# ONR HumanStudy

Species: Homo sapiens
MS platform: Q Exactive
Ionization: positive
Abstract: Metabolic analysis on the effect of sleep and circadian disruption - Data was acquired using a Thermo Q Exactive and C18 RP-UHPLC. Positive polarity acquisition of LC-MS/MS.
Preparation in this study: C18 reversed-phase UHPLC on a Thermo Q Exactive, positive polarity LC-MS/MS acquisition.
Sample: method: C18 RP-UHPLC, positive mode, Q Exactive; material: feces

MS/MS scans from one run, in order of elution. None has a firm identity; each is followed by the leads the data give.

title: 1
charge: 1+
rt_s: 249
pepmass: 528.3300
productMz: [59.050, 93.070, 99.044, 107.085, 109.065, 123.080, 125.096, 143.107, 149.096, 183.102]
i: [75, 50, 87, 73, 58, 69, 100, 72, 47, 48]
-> Low-mass fragments fit 107.085 C8H11+, 93.070 C7H9+, 59.050 C3H7O+. Tentative formulas, best first: C31H46NO6+ 0.24; C24H51NO9P+ 0.17.

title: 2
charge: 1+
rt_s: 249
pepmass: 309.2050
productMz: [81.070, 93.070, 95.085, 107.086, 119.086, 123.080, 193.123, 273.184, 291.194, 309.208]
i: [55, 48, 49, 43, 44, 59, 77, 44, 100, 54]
annotation: ["C6H9+", "C7H9+", "C7H11+", "C8H11+", "C9H11+ (C9H18O4 lost)", null, "C12H17O2+ (C6H12O2 lost)", "C18H25O2+ (2 H2O lost)", "C18H27O3+ (H2O lost)", "C18H29O4+ precursor"]
-> A weak lead: FA 18:4;O2, C18H28O4, [M+H]+.

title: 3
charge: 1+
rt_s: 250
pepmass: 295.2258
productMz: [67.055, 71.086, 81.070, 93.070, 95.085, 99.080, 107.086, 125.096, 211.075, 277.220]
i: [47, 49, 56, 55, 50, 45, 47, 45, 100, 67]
annotation: ["C5H7+", "C5H11+", "C6H9+", "C7H9+", "C7H11+", "C6H11O+ (C12H20O2 lost)", "C8H11+ (C10H20O3 lost)", null, null, null]
-> Likely formula C18H30O3 ([M+H]+, ion C18H31O3+).

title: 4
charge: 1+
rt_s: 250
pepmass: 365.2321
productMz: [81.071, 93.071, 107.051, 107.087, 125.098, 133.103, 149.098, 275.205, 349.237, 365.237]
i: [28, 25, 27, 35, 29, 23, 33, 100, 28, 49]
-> Tentative composition C21H33O5+. A better scan would help confirm this. Much of the strong signal is not assigned to this ion.

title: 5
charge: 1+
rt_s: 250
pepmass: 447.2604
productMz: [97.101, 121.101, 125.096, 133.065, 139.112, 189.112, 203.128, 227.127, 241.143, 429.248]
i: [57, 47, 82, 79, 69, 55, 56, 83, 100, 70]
annotation: ["C7H13+", null, null, "C9H9O+", "C9H15O+", "C9H17O4+", "C10H19O4+", "C12H19O4+", "C13H21O4+", "C22H37O8+ (H2O lost)"]
-> Tentative composition C22H39O9+.

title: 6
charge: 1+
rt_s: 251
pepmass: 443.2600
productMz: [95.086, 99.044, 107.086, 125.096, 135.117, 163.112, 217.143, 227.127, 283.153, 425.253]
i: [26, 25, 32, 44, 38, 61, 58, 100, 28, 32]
annotation: ["C7H11+", "C5H7O2+", "C8H11+", null, "C10H15+", "C11H15O+", "C11H21O4+", "C12H19O4+", "C15H23O5+ (C8H16O3 lost)", "C23H37O7+ (H2O lost)"]
-> Tentative composition C23H39O8+.

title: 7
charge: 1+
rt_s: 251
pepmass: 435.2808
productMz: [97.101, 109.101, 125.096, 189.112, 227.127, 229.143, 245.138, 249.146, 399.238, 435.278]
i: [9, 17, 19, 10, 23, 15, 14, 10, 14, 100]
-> Low-mass fragments fit 109.101 C8H13+, 97.101 C7H13+. Tentative formulas, best first: C19H39N4O7+ 0.25.

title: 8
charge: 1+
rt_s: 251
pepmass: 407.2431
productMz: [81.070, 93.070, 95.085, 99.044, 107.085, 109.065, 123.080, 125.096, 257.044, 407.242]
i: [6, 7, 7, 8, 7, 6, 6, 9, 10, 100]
annotation: ["C6H9+", "C7H9+", "C7H11+", "C5H7O2+", "C8H11+", "C7H9O+", null, null, null, "C23H35O6+ precursor"]
-> Tentative composition C23H35O6+. Another ion of the same compound would help confirm this.

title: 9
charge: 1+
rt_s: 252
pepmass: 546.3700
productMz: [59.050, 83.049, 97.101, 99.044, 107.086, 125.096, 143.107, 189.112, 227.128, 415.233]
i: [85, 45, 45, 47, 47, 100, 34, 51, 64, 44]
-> Low-mass fragments fit 107.086 C8H11+, 97.101 C7H13+, 59.050 C3H7O+.

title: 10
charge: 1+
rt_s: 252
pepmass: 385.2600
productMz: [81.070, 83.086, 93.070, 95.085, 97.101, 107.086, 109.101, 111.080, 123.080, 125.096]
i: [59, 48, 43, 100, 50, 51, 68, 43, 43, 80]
annotation: ["C6H9+", "C6H11+", "C7H9+", "C7H11+", "C7H13+", "C8H11+", "C8H13+", "C7H11O+", null, null]
-> Tentative composition C21H37O6+. Another ion of the same compound would help confirm this.

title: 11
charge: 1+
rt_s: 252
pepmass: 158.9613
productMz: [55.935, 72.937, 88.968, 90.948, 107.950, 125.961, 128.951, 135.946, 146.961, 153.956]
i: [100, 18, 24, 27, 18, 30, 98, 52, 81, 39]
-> Reads as inorganic or metal-containing ion.

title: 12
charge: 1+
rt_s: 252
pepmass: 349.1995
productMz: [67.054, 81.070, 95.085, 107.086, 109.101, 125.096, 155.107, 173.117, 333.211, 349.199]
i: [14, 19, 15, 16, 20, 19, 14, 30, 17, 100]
annotation: ["C5H7+", "C6H9+", "C7H11+", "C8H11+", "C8H13+", null, "C9H15O2+ (C9H15NaO3 lost)", "C9H17O3+ (C9H13NaO2 lost)", null, "C18H30NaO5+ precursor"]
-> Tentative composition C18H30NaO5+.

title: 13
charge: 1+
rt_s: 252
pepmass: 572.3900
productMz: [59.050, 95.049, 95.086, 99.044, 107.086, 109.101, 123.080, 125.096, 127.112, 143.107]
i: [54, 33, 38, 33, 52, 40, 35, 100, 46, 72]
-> Low-mass fragments fit 109.101 C8H13+, 107.086 C8H11+, 95.086 C7H11+, 59.050 C3H7O+.

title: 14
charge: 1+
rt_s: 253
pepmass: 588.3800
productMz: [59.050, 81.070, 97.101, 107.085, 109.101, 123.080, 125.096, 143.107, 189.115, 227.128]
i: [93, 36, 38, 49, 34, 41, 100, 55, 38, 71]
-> Low-mass fragments fit 109.101 C8H13+, 107.085 C8H11+, 97.101 C7H13+, 81.070 C6H9+, 59.050 C3H7O+.

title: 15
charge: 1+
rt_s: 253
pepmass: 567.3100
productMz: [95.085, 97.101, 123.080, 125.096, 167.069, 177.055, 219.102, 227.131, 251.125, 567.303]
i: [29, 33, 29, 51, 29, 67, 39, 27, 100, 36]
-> Low-mass fragments fit 97.101 C7H13+, 95.085 C7H11+.

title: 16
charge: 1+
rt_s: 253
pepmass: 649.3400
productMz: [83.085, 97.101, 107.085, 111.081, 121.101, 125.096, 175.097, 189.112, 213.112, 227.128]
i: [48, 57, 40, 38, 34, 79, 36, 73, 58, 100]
annotation: ["C6H11+", "C7H13+", "C8H11+", "C7H11O+", null, null, "C8H15O4+", "C9H17O4+", "C11H17O4+", "C12H19O4+"]
-> Tentative composition C31H53O14+. Another ion of the same compound would help confirm this.

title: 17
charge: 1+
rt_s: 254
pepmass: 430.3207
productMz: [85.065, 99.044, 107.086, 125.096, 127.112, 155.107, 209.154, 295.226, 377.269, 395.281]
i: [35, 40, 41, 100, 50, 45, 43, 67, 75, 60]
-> Precursor loses H2O + NH3 to 395.281. Low-mass fragments fit 107.086 C8H11+.

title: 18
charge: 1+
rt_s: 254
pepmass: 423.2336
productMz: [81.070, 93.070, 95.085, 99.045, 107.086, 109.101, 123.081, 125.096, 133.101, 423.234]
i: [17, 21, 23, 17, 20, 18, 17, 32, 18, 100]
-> Low-mass fragments fit 133.101 C10H13+, 109.101 C8H13+, 107.086 C8H11+, 99.045 C5H7O2+, 95.085 C7H11+, 93.070 C7H9+, 81.070 C6H9+.

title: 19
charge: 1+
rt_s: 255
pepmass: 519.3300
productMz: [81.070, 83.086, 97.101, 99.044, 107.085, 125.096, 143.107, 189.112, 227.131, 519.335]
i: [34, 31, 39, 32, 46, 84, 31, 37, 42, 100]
annotation: ["C6H9+", "C6H11+", "C7H13+", "C5H7O2+", "C8H11+", null, "C8H15O2+", "C9H17O4+", null, "C30H47O7+ precursor"]
-> Tentative composition C30H47O7+. This spectrum alone may not be enough to confirm it.

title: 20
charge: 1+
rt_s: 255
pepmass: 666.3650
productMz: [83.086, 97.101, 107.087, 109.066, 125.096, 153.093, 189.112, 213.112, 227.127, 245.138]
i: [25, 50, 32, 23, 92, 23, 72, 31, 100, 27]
annotation: ["C6H11+", "C7H13+", "C8H11+", "C7H9O+", null, null, "C9H17O4+", "C11H17O4+", "C12H19O4+", "C12H21O5+"]
-> Tentative composition C31H56NO14+.

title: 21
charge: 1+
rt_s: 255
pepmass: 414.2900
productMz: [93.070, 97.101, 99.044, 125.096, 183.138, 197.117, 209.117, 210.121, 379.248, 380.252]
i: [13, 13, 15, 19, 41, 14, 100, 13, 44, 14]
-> Low-mass fragments fit 97.101 C7H13+, 93.070 C7H9+.

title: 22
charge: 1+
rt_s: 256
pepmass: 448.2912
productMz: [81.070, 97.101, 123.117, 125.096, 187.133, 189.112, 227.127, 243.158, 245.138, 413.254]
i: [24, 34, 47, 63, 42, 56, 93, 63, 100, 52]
annotation: ["C6H9+", "C7H13+", "C9H15+", null, "C10H19O3+", "C9H17O4+", "C12H19O4+", "C13H23O4+", "C12H21O5+", "C22H37O7+ (H2O + NH3 lost)"]
-> Tentative composition C22H42NO8+.

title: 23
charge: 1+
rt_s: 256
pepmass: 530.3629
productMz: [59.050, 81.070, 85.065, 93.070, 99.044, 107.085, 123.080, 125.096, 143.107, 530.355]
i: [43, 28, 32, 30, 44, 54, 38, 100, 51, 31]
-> Low-mass fragments fit 107.085 C8H11+, 93.070 C7H9+, 81.070 C6H9+, 59.050 C3H7O+. Tentative formulas, best first: C35H48NO3+ 0.26.

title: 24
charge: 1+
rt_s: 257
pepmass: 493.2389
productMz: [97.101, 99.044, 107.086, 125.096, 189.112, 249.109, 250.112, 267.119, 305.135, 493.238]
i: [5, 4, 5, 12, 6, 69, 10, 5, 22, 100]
annotation: ["C7H13+", "C5H7O2+", "C8H11+", null, "C9H17O4+", "C12H18NaO4+", null, "C12H20NaO5+", "C15H22NaO5+ (C9H16O4 lost)", "C24H38NaO9+ precursor"]
-> Likely formula C24H38O9 ([M+Na]+, ion C24H38NaO9+).

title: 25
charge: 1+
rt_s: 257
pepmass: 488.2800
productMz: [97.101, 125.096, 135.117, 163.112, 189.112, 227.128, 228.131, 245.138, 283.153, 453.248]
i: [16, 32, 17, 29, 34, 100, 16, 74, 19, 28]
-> Low-mass fragments fit 135.117 C10H15+, 97.101 C7H13+.

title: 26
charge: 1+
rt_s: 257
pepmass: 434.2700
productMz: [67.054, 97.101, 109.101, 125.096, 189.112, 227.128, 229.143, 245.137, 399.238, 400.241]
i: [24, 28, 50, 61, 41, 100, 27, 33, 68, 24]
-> Low-mass fragments fit 109.101 C8H13+, 97.101 C7H13+, 67.054 C5H7+.

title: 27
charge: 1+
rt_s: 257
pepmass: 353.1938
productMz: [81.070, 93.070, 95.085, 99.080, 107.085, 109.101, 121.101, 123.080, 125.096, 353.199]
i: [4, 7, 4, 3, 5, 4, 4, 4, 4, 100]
annotation: ["C6H9+", "C7H9+", "C7H11+", "C6H11O+", "C8H11+", "C8H13+", null, null, null, "C19H29O6+ precursor"]
-> Likely formula C19H28O6 ([M+H]+, ion C19H29O6+). A better scan would help confirm this.

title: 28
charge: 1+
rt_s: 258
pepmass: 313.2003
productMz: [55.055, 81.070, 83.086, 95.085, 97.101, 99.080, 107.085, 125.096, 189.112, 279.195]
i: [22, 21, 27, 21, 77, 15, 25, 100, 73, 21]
annotation: ["C4H7+", "C6H9+", "C6H11+", "C7H11+", "C7H13+", "C6H11O+", "C8H11+", null, "C9H17O4+ (C8H12O lost)", null]
-> Tentative composition C17H29O5+.

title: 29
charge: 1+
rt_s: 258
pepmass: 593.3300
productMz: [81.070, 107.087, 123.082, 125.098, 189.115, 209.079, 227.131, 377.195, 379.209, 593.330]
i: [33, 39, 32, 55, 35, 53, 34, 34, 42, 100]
annotation: ["C6H9+", "C8H11+", null, null, null, "C6H13N2O6+", null, null, "C21H31O6+", "C33H45N4O6+ precursor"]
-> Tentative composition C33H45N4O6+. A better scan would help confirm this.

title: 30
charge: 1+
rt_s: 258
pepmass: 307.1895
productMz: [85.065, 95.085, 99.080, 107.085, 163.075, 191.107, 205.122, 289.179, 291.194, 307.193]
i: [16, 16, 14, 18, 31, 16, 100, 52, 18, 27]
annotation: ["C5H9O+", "C7H11+", "C6H11O+", "C8H11+", "C10H11O2+ (C8H16O2 lost)", "C12H15O2+ (C6H12O2 lost)", "C13H17O2+ (C5H10O2 lost)", "C18H25O3+ (H2O lost)", null, "C18H27O4+ precursor"]
-> A weak lead: FA 18:5;O2, C18H26O4, [M+H]+.

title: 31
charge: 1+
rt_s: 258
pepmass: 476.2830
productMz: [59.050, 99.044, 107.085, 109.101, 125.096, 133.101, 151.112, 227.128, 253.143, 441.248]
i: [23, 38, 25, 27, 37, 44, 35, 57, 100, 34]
annotation: ["C3H7O+", "C5H7O2+", "C8H11+", "C8H13+", null, "C10H13+", "C10H15O+", "C12H19O4+", "C14H21O4+", "C23H37O8+ (H2O + NH3 lost)"]
-> Likely formula C23H38O9 ([M+NH4]+, ion C23H42NO9+). A better scan would help confirm this.

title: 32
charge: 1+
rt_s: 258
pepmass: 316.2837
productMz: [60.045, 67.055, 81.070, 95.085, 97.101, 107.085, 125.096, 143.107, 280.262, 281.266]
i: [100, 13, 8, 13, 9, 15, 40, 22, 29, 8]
annotation: ["C2H6NO+", "C5H7+", "C6H9+", "C7H11+", "C7H13+", "C8H11+", null, "C8H15O2+ (C10H23NO lost)", "C18H34NO+ (2 H2O lost)", null]
-> Tentative composition C18H38NO3+.

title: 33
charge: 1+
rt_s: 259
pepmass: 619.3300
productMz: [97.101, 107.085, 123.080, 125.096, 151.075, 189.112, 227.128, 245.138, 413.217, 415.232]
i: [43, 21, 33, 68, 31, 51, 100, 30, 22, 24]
annotation: ["C7H13+", "C8H11+", null, null, "C9H11O2+", "C9H17O4+", "C12H19O4+", "C12H21O5+", "C21H33O8+", "C21H35O8+"]
-> Likely formula C30H50O13 ([M+H]+, ion C30H51O13+). A better scan would help confirm this.

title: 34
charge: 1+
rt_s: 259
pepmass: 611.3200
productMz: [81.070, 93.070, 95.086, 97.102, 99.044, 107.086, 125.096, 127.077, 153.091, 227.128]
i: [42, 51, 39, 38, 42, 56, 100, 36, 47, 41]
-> Low-mass fragments fit 107.086 C8H11+, 97.102 C7H13+, 95.086 C7H11+, 93.070 C7H9+, 81.070 C6H9+.
